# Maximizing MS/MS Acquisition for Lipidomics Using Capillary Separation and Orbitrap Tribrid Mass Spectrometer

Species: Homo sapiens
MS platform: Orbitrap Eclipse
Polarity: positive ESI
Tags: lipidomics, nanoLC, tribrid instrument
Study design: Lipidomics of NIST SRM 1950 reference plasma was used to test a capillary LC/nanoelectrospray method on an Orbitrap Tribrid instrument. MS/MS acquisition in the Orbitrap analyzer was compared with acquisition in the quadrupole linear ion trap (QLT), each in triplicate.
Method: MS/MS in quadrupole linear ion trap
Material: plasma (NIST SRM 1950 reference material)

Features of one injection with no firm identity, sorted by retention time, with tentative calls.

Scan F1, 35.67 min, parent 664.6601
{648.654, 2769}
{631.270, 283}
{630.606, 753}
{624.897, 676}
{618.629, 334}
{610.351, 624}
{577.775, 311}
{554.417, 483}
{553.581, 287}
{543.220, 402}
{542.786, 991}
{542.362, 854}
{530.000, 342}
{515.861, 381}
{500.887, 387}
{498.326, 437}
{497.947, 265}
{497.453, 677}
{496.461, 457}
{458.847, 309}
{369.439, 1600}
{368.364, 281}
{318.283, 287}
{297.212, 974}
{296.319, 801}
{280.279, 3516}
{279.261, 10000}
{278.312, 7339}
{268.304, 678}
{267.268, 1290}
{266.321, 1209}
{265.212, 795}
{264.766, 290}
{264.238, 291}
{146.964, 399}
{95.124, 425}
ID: The ion is C43H86NO3+. This scan alone may not settle the call. Some main peaks are unassigned, so the spectrum may be mixed.

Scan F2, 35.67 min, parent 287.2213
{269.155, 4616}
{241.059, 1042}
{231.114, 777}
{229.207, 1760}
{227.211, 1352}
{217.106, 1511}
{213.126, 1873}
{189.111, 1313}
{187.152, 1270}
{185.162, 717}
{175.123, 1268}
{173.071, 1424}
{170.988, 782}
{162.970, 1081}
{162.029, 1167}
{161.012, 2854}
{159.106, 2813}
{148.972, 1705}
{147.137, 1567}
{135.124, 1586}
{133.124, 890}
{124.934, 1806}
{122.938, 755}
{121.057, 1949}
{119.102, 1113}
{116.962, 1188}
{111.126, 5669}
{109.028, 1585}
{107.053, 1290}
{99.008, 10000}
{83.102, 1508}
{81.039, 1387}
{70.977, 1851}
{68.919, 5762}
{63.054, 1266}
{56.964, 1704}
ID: No formula scored well. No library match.

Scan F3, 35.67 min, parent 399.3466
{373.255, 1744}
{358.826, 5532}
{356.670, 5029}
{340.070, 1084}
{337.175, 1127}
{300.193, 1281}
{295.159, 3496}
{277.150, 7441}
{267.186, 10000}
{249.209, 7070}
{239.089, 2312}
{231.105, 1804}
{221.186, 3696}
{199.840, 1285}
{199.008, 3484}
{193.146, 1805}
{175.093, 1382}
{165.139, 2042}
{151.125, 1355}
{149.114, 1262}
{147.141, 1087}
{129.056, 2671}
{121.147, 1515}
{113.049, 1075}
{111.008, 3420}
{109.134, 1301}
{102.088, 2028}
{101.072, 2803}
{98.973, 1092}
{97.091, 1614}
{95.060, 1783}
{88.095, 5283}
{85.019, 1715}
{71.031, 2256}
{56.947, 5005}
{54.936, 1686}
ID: Best ion formula, uncertain: C24H47O4+. This scan alone may not settle the call. Some main peaks are unassigned, so the spectrum may be mixed.
